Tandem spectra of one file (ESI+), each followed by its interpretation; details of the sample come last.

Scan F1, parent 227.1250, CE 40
strong (>30%): 114.066 [C4H8N3O+]
medium (5-30%): 218.059
weak (<5%): 149.913 130.085 109.101 62.934 55.055 [C4H7+]
Assignment: Likely formula C4H7N3O ([2M+H]+, ion C8H15N6O2+). Another ion of the same compound would help confirm this. Estimated probability 0.75. Retention 23.4 min.

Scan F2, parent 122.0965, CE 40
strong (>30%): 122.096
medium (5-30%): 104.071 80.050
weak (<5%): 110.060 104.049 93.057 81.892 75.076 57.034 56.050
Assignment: Likely formula C8H11N ([M+H]+, ion C8H12N+). The spectrum may be mixed. Retention 23.4 min.

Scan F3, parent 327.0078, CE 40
strong (>30%): 127.112 [C8H15O+] 98.984 57.070 [C4H9+]
medium (5-30%): 174.992 109.101 [C8H13+] 67.054 [C5H7+]
weak (<5%): 309.159 250.999 233.035 231.267 226.216 219.759 212.208 152.062 96.988
Assignment: Tentative composition C9H19Cl3O4P+. Estimated probability 0.62. The spectrum may be mixed. Retention 23.4 min.

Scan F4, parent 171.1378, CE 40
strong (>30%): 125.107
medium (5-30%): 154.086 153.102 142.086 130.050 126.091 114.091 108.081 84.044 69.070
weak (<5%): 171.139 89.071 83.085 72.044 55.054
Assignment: Tentative composition C10H19O2+. The spectrum may be mixed. Retention 23.4 min.

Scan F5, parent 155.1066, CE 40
strong (>30%): 114.091 113.059 [C6H9O2+ loss of C3H6] 111.044 [C6H7O2+ loss of C3H8] 109.101 [C8H13+ loss of CH2O2] 98.984 95.086 [C7H11+ loss of C2H4O2] 83.049 [C5H7O+ loss of C4H8O] 67.054 [C5H7+ loss of C4H8O2]
medium (5-30%): 155.106 [C9H15O2+ (precursor)] 137.096 [C9H13O+ loss of H2O] 127.075 [C7H11O2+ loss of C2H4] 109.065 [C7H9O+ loss of C2H6O] 99.044 [C5H7O2+ loss of C4H8] 93.070 [C7H9+ loss of C2H6O2] 85.064 [C5H9O+ loss of C4H6O] 83.085 [C6H11+ loss of C3H4O2] 81.070 [C6H9+ loss of C3H6O2] 69.070 [C5H9+ loss of C4H6O2] 69.034 [C4H5O+ loss of C5H10O] 57.070 [C4H9+ loss of C5H6O2] 57.034 [C3H5O+ loss of C6H10O] 55.054 [C4H7+]
Assignment: Likely formula C9H14O2 ([M+H]+, ion C9H15O2+). Estimated probability 0.89. The spectrum may be mixed. Retention 23.4 min.

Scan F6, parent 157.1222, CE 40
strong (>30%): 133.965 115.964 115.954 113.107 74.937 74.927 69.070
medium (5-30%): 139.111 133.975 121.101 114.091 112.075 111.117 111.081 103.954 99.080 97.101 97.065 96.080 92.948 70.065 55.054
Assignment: Likely formula C9H16O2 ([M+H]+, ion C9H17O2+). Much of the strong signal is not assigned to this ion. The spectrum may be mixed. Retention 23.4 min.

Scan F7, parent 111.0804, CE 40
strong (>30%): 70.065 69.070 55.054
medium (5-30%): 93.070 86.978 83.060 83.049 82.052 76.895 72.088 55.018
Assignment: Precursor loses C2H2O to 69.070. Small ions: 93.070 C7H9+, 83.060 C4H7N2+, 83.049 C5H7O+, 70.065 C4H8N+, 69.070 C5H9+, 55.054 C4H7+, 55.018 C3H3O+. No formula scored well. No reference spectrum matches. The spectrum may be mixed. Retention 23.4 min.

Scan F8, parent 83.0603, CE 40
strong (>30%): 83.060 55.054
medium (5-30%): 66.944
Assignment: Composition C4H7N2+; not identified further. A better scan would help confirm this. Retention 23.4 min.

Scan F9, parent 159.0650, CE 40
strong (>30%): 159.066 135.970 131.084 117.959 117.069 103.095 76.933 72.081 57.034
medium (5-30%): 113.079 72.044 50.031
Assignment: Tentative composition C7H11O4+. A better scan would help confirm this. Much of the strong signal is not assigned to this ion. Retention 23.4 min.

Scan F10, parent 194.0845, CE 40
strong (>30%): 117.959 89.060 [C4H9O2+] 73.084
medium (5-30%): 177.090 171.982 163.075 163.039 161.106 150.066 149.023 148.084 135.970 135.116 133.086 [C6H13O3+ loss of CH3NS] 124.015 123.011 [C3H7O3S+ loss of C4H9N] 118.967 107.070 [C4H11O3+ loss of C3H5NS] 91.054 [C7H7+] 72.081 [C4H10N+] 72.076 65.951
Assignment: Tentative composition C7H16NO3S+. Estimated probability 0.73. Retention 23.4 min.

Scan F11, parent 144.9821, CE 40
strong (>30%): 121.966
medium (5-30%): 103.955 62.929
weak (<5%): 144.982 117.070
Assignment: Likely inorganic or metal-containing ion. Estimated probability 0.80. Retention 23.4 min.

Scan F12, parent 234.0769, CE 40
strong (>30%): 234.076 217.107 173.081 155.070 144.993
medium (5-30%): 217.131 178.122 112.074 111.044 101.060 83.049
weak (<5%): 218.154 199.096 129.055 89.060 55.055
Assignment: Tentative composition C7H17NNaO4S+. The spectrum may be mixed. Retention 23.4 min.

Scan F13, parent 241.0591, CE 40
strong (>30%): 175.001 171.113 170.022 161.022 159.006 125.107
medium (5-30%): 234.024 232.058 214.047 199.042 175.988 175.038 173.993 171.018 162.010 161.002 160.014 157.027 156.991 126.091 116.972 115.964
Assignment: No formula scored well. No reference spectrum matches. The spectrum may be mixed. Retention 23.4 min.

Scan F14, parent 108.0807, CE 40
strong (>30%): 108.081 [C7H10N+ (precursor)]
medium (5-30%): 93.057 [C6H7N+•] 80.049 [C5H6N+ loss of C2H4]
weak (<5%): 63.988 55.074 50.942
Assignment: Likely formula C7H9N ([M+H]+, ion C7H10N+). Estimated probability 0.81. Retention 23.4 min.
Possible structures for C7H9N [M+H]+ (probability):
  3-ethylpyridine, CCc1cccnc1 (0.37)
  2-ethylpyridine, CCc1ccccn1 (0.13)
  not listed (0.50)

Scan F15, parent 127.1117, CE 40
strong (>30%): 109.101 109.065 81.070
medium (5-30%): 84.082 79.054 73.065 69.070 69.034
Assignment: Precursor loses H2O to 109.101, C2H6O to 81.070. Small ions: 109.101 C8H13+, 81.070 C6H9+, 73.065 C4H9O+, 69.070 C5H9+, 69.034 C4H5O+. No formula scored well. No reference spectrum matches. The spectrum may be mixed. Retention 23.4 min.

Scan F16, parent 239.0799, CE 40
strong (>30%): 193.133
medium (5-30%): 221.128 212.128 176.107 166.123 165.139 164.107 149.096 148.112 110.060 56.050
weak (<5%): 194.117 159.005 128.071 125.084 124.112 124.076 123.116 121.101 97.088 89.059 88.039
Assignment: Small ions: 110.060 C6H8NO+, 56.050 C3H6N+. No formula scored well. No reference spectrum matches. The spectrum may be mixed. Retention 23.4 min.

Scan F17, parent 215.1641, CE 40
strong (>30%): 127.112 [C8H15O+ loss of C4H8O2]
medium (5-30%): 192.044 191.968 187.113 145.125 130.991 125.939 121.090 109.101 [C8H13+] 91.954 77.886 73.065 [C4H9O+] 71.049 [C4H7O+] 63.051 56.935 55.054 [C4H7+]
Assignment: Likely formula C12H22O3 ([M+H]+, ion C12H23O3+). A better scan would help confirm this. Estimated probability 0.86. Retention 23.5 min.

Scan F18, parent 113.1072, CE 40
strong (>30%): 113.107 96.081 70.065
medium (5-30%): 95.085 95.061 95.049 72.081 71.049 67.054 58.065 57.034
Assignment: Precursor loses NH3 to 96.081. Ranked ion formulas (unconfirmed): C6H13N2+ 0.94. If right, neutral C6H12N2, [M+H]+. Under C6H13N2+: fragment formulas: 96.081 C6H10N+, 72.081 C4H10N+, 70.065 C4H8N+, 67.054 C5H7+, 58.065 C3H8N+. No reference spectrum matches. The spectrum may be mixed. Retention 23.5 min.

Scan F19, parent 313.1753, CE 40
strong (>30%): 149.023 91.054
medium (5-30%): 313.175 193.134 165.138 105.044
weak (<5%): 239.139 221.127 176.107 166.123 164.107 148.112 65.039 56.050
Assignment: Ranked ion formulas (unconfirmed): C15H25N2O5+ 0.95. If right, neutral C15H24N2O5, [M+H]+. Under C15H25N2O5+: fragments: 193.134 C11H17N2O+, 165.138 C10H17N2+, 149.023 C8H5O3+, 105.044 C6H5N2+, 91.054 C7H7+. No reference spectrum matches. The spectrum may be mixed. Retention 23.5 min.

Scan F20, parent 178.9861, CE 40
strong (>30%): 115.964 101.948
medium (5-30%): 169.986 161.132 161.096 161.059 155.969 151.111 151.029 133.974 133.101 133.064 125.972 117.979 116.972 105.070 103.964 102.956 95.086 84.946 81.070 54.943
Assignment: Likely inorganic or metal-containing ion. Estimated probability 0.80. Retention 23.5 min.

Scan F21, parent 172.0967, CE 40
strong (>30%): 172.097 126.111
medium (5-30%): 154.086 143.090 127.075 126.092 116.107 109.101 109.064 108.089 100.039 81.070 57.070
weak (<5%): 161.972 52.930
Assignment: Composition C8H14NO3+; not identified further. The spectrum may be mixed. Retention 23.5 min.

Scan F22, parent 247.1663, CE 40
strong (>30%): 124.087 [C6H10N3+]
medium (5-30%): 148.087 [C8H10N3+ loss of C4H9N3]
weak (<5%): 165.113 83.060
Assignment: Tentative composition C12H19N6+. Estimated probability 0.74. Retention 23.5 min.

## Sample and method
Instrument: Thermo Q Exactive HF-X Orbitrap
Study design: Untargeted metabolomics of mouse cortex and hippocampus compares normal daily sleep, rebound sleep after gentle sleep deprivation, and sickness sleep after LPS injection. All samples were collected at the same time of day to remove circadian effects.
This injection: method: data-dependent MS/MS, positive mode; run type: pooled QC; chromatography: HILIC; SeQuant ZIC- pHILIC (150 x 2.1mm,5um); material: Brain
Study: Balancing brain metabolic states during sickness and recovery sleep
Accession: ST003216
